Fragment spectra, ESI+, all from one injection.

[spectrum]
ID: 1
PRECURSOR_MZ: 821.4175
183.1483   259 = C10H19N2O+; 229.1537   164; 337.2213   392; 365.2183   210; 429.2123   262; 457.2075   271
577.2945   163; 793.4218   411 = C40H57N8O9+; 794.4250   229; 821.4149   999 = precursor
Annotation: Likely formula C41H56N8O10 ([M+H]+, ion C41H57N8O10+). Retention time: 268 s.

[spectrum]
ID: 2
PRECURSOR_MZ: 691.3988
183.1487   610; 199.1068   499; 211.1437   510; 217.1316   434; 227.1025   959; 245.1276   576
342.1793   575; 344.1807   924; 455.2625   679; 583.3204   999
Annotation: Unknown. Retention time: 274 s.

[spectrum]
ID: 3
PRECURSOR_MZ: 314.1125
140.0503   97 = C10H6N+; 167.0604   999 = C11H7N2+; 168.0643   132; 185.0710   937 = C11H9N2O+; 186.0731   116; 195.0553   172 = C12H7N2O+
213.0654   322 = C12H9N2O2+; 250.0970   143 = C15H12N3O+; 268.1063   175 = C15H14N3O2+; 296.1016   60 = C16H14N3O3+
Annotation: [M+H]+ of C16H15N3O4; best candidate, uncertain: CC(O)C(NC(=O)c1cc2c(cn1)[nH]c1ccccc12)C(=O)O. Retention time: 276 s.
Ranked candidates for C16H15N3O4 [M+H]+: CC(O)C(NC(=O)c1cc2c(cn1)[nH]c1ccccc12)C(=O)O (61%); CC(O)C(NC(=O)c1nccc2c1[nH]c1ccccc12)C(=O)O (in silico) (4%); other (35%)

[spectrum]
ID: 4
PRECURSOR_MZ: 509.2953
110.0714   109 = C5H8N3+; 116.0703   235 = C5H10NO2+; 156.1025   169 = C8H14NO2+; 183.1503   205 = C10H19N2O+; 184.0957   88; 229.1541   180 = C11H21N2O3+
253.1533   179; 281.1491   999; 282.1502   156; 283.1274   90
Annotation: Likely formula C25H40N4O7 ([M+H]+, ion C25H41N4O7+). Class: Polypeptides. This scan alone may not settle the call. Retention time: 277 s.

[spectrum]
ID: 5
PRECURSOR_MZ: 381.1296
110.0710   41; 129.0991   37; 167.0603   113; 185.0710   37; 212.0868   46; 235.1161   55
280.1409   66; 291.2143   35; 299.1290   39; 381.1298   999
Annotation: Not annotated. Retention time: 284 s.

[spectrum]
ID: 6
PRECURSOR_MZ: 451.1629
117.0099   237; 165.0314   396 = C5H10O4P+; 175.0146   999 = C6H8O4P+; 227.0466   227; 231.0777   246 = C10H16O4P+; 275.0672   261
313.1195   200 = C15H22O5P+; 331.1289   788; 377.0890   348 = C15H23O7P2+; 395.0989   410 = C15H25O8P2+
Annotation: Ion formula probably C19H33O8P2+. Retention time: 300 s.

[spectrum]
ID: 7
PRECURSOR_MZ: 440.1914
129.1050   48; 167.0602   96 = C11H7N2+; 185.0703   239 = C11H9N2O+; 195.0547   170 = C12H7N2O+; 196.0572   44; 213.0659   170 = C12H9N2O2+
214.0692   42; 280.1431   999; 281.1462   185; 282.1466   49
Annotation: Likely formula C22H25N5O5 ([M+H]+, ion C22H26N5O5+). Retention time: 305 s.
Ranked candidates for C22H25N5O5 [M+H]+: CC(C)CC(NC(=O)c1cc2c(cn1)[nH]c1ccccc12)C(=O)NC(CC(N)=O)C(=O)O (in silico) (18%); other (82%)

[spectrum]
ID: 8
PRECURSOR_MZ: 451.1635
117.0104   203; 165.0317   326; 175.0161   597; 231.0784   243; 331.1299   999; 377.0902   384 = C15H23O7P2+
387.1938   201; 395.1019   256 = C15H25O8P2+; 433.1481   209; 451.1660   210 = precursor
Annotation: Ion formula probably C19H33O8P2+. Retention time: 312 s.

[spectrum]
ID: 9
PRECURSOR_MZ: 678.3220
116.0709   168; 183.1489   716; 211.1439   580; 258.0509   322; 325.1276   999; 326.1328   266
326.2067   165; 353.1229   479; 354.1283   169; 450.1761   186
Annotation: Low-mass fragments fit 116.0709 C5H10NO2+. Retention time: 315 s.

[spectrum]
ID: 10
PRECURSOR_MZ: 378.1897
120.0802   379 = C8H10N+; 129.1059   215; 132.0802   636 = C9H10N+; 143.0705   999 = C7H11O3+; 144.0818   213 = C10H10N+; 162.0911   262 = C10H12NO+
163.0929   197; 206.1193   190 = C12H16NO2+; 248.1279   307 = C14H18NO3+; 292.1512   256 = C16H22NO4+
Annotation: Ion formula probably C20H28NO6+. Retention time: 321 s.
Ranked candidates for C20H27NO6 [M+H]+: C=C(C)C(=O)OCC(O)CN(CC(O)COC(=O)C(=C)C)c1ccccc1 (31%); other (69%)

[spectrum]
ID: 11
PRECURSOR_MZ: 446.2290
91.0542   151 = C7H7+; 105.0690   95; 131.0866   230 = C10H11+; 133.0661   411 = C9H9O+; 143.0853   92 = C11H11+; 155.0118   123
274.2166   232; 275.2197   93; 305.2094   999 = C17H30NaO3+; 306.2127   216
Annotation: A weak lead: LPE 14:1, C19H38NO7P, [M+Na]+. Another ion of the same compound would help confirm this. Retention time: 321 s.

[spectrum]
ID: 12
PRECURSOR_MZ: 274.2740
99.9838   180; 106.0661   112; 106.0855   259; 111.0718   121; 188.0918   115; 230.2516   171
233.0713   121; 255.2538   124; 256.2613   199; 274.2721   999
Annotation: Ion formula probably C16H36NO2+. Retention time: 328 s.

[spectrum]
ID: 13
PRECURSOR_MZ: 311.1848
111.0439   74 = C6H7O2+; 135.0420   79; 153.0545   270 = C8H9O3+; 165.0986   58; 181.0476   77 = C9H9O4+; 181.1198   107
191.1082   196 = C12H15O2+; 209.1169   999 = C12H17O3+; 210.1202   112; 237.1122   154 = C13H17O4+
Annotation: Likely formula C17H26O5 ([M+H]+, ion C17H27O5+). Retention time: 333 s.

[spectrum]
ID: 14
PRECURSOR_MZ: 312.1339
167.0607   840 = C11H7N2+; 168.0626   113; 185.0709   999 = C11H9N2O+; 186.0737   103; 194.0711   55 = C12H8N3+; 195.0549   150 = C12H7N2O+
213.0657   220 = C12H9N2O2+; 248.1185   167 = C16H14N3+; 266.1288   452 = C16H16N3O+; 267.1315   76
Annotation: [M+H]+ of C17H17N3O3; best candidate, uncertain: CC(C)C(NC(=O)c1cc2c(cn1)[nH]c1ccccc12)C(=O)O. Retention time: 339 s.
Ranked candidates for C17H17N3O3 [M+H]+: CC(C)C(NC(=O)c1cc2c(cn1)[nH]c1ccccc12)C(=O)O (58%); CC(C)C(NC(=O)c1nccc2c1[nH]c1ccccc12)C(=O)O (in silico) (5%); other (37%)

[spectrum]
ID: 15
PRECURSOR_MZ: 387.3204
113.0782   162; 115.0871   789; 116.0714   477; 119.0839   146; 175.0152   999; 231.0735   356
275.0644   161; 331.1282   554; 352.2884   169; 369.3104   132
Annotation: Ion formula C21H43N2O4+; adduct and structure open. This scan alone may not settle the call. Retention time: 345 s.

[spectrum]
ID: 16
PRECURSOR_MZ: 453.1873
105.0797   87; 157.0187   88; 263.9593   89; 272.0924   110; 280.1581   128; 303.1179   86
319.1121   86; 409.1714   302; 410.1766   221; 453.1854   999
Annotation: Ion formula probably C24H30NaO7+. Another ion of the same compound would help confirm this. Retention time: 346 s.

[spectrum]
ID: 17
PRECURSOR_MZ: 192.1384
90.9022   78; 91.0545   694 = C7H7+; 107.0502   134 = C7H7O+; 109.0627   185; 118.0647   170 = C8H8N+; 119.0489   999 = C8H7O+
120.0546   164; 135.0451   204; 148.0097   78; 192.1395   138 = precursor
Annotation: Likely formula C12H17NO ([M+H]+, ion C12H18NO+). This scan alone may not settle the call. Retention time: 352 s.
Ranked candidates for C12H17NO [M+H]+: DEET, CCN(CC)C(=O)c1cccc(C)c1 (19%); N,N-diethyl-2-methylbenzamide, CCN(CC)C(=O)c1ccccc1C (3%); other (78%)

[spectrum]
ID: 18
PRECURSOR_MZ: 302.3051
88.0770   43 = C4H10NO+; 102.0914   36 = C5H12NO+; 103.1004   17; 106.0861   86 = C4H12NO2+; 123.1173   16 = C9H15+; 258.2799   36 = C16H36NO+
259.2784   17; 284.2926   185 = C18H38NO+; 285.2976   53; 302.3044   999 = precursor
Annotation: Ion formula probably C18H40NO2+. Retention time: 357 s.
Ranked candidates for C18H36O2 [M+NH4]+: stearic acid, CCCCCCCCCCCCCCCCCC(=O)O (12%); other (88%)

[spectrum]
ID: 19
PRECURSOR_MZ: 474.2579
93.0697   130 = C7H9+; 111.1179   125 = C8H15+; 120.9657   365; 135.1153   138; 164.0080   318 = C2H8NNaO4P+; 195.0013   123
311.2567   999; 312.2590   160; 431.2159   273 = C19H37NaO7P+; 432.2161   294 = C18H36NNaO7P+
Annotation: A weak lead: LPE 16:1, C21H42NO7P, [M+Na]+. Retention time: 360 s.

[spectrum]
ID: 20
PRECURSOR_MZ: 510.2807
98.9844   273 = H4O4P+; 102.0555   321 = C4H8NO2+; 103.0588   97; 135.1190   227; 173.0212   133 = C3H10O6P+; 219.2059   113
237.2211   191 = C16H29O+; 311.2569   999 = C19H35O3+; 312.2599   228; 447.1642   97
Annotation: Likely formula C23H44NO9P ([M+H]+, ion C23H45NO9P+). Class: Glycerophospholipids. Retention time: 363 s.
Ranked candidates for C23H44NO9P [M+H]+: CCCCCCC=CCCCCCCCC(=O)OCC(O)COP(=O)(O)OC(C)C(N)C(=O)O (21%); other (79%)

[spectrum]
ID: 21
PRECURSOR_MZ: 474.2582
120.9653   80; 195.0028   156 = C3H9NaO6P+; 311.2563   525; 312.2598   90; 413.2048   149 = C19H35NaO6P+; 431.2159   999 = C19H37NaO7P+
432.2194   182; 447.1801   174; 448.1834   49; 474.2559   81 = precursor
Annotation: A weak lead: LPE 16:1, C21H42NO7P, [M+Na]+. Retention time: 364 s.

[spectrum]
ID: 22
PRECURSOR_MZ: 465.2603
97.1010   165 = C7H13+; 98.9833   142 = H4O4P+; 121.1011   145 = C9H13+; 155.0098   793 = C3H8O5P+; 156.0139   109; 237.2203   124 = C16H29O+
294.2762   121; 311.2571   999 = C19H35O3+; 312.2622   249; 325.2701   485 = C20H37O3+
Annotation: Ion formula probably C22H42O8P+. Retention time: 372 s.

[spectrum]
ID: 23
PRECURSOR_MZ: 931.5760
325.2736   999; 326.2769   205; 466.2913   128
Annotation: Ion formula probably C44H89N2O14P2+. Class: Glycerophospholipids. Retention time: 377 s.

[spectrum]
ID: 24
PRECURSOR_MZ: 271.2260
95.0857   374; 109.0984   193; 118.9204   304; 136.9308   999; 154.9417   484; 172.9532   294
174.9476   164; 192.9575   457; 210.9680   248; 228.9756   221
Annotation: Ion formula probably C16H31O3+. This scan alone may not settle the call. Much of the strong signal is not assigned to this ion. Retention time: 382 s.

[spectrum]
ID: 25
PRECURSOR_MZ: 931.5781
216.0629   65 = C5H15NO6P+; 294.2779   70 = C19H36NO+; 325.2741   999; 326.2765   193; 405.2386   75; 448.2815   208
449.2837   51; 466.2933   752; 467.2951   177
Annotation: Ion formula probably C44H89N2O14P2+. Class: Glycerophospholipids. Retention time: 383 s.

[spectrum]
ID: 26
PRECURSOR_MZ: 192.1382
91.0197   103; 91.0547   579 = C7H7+; 98.9708   118; 105.0701   97 = C8H9+; 107.0492   152 = C7H7O+; 118.0709   114
119.0490   999 = C8H7O+; 130.9669   103; 135.0471   153; 150.0917   134 = C9H12NO+
Annotation: [M+H]+ of C12H17NO; best candidate, uncertain: DEET, CCN(CC)C(=O)c1cccc(C)c1. Class: Benzene and substituted derivatives. Retention time: 387 s.
Ranked candidates for C12H17NO [M+H]+: DEET, CCN(CC)C(=O)c1cccc(C)c1 (58%); N,N-diethyl-4-methylbenzamide, CCN(CC)C(=O)c1ccc(C)cc1 (3%); other (39%)

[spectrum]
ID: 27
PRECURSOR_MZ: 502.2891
120.9660   238; 151.1529   68; 164.0081   375 = C2H8NNaO4P+; 195.0038   165; 339.2872   999; 340.2916   255
459.2450   390 = C21H41NaO7P+; 460.2553   110; 473.3110   68; 502.2954   125 = precursor
Annotation: Likely formula C23H46NO7P ([M+Na]+, ion C23H46NNaO7P+). Class: Glycerophospholipids. Retention time: 392 s.

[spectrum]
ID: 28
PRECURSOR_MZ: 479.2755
97.1010   57 = C7H13+; 109.1005   60 = C8H13+; 135.1171   78 = C10H15+; 155.0094   105 = C3H8O5P+; 163.1468   70 = C12H19+; 308.2937   127
325.2719   149 = C20H37O3+; 339.2879   999 = C21H39O3+; 340.2906   246; 341.2963   61
Annotation: A weak lead: PA 20:1, C23H43O8P, [M+H]+. Retention time: 394 s.

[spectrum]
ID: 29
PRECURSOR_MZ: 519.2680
95.0859   116 = C7H11+; 176.9921   517 = C3H7NaO5P+; 184.0737   74; 195.0033   987; 269.0374   146; 325.2731   859
326.2768   205; 427.2162   145; 501.2554   76 = C23H43NaO8P+; 519.2675   999 = precursor
Annotation: Likely formula C23H45O9P ([M+Na]+, ion C23H45NaO9P+). Class: Glycerophospholipids. Retention time: 395 s.

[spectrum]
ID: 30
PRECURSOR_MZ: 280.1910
91.0570   129; 95.0852   126 = C7H11+; 109.1025   185 = C8H13+; 149.0241   329 = C8H5O3+; 150.0903   220 = C9H12NO+; 195.0896   144
199.0701   138; 210.9757   122; 224.1277   999 = C12H18NO3+; 280.1871   367
Annotation: Likely formula C16H25NO3 ([M+H]+, ion C16H26NO3+). Retention time: 395 s.
Ranked candidates for C16H25NO3 [M+H]+: Axomadol, COc1cccc(C2(O)CC(O)CCC2CN(C)C)c1 (32%); other (68%)

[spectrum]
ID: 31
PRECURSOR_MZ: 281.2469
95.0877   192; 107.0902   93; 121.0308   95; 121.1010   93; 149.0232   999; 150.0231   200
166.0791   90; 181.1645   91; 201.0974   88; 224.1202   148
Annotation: Ion formula probably C18H33O2+. This scan alone may not settle the call. Much of the strong signal is not assigned to this ion. Retention time: 451 s.

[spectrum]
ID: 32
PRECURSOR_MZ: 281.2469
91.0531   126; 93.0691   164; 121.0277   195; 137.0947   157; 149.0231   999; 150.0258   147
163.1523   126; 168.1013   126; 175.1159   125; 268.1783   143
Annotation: Ion formula probably C18H33O2+. Much of the strong signal is not assigned to this ion. Retention time: 454 s.

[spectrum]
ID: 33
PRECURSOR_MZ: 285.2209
91.0531   59 = C7H7+; 95.0864   76 = C7H11+; 107.0860   63 = C8H11+; 119.0874   66 = C9H11+; 133.1048   68; 187.1492   63 = C14H19+
201.1277   142 = C14H17O+; 229.1567   82 = C16H21O+; 283.1983   63; 285.2206   999 = precursor
Annotation: Ion formula probably C20H29O+. Retention time: 469 s.

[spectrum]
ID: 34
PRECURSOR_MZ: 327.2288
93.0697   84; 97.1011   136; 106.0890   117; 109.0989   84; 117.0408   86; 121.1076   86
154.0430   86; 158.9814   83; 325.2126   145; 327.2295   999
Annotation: Ion formula C20H32NaO2+; adduct and structure open. Another ion of the same compound would help confirm this. Retention time: 476 s.

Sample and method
Source given for the study: environmental samples
MS platform: maXis
Study design: Bacteria isolated from several cave sites were profiled by untargeted LC-MS/MS metabolomics. Samples were run on multi-well plates together with blank and wash runs.
Preparation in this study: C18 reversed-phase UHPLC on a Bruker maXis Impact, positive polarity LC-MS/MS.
Sample metadata: setting: cave; material: bacterial isolate
Dataset: Cave Bacteria Metabolic Profiling
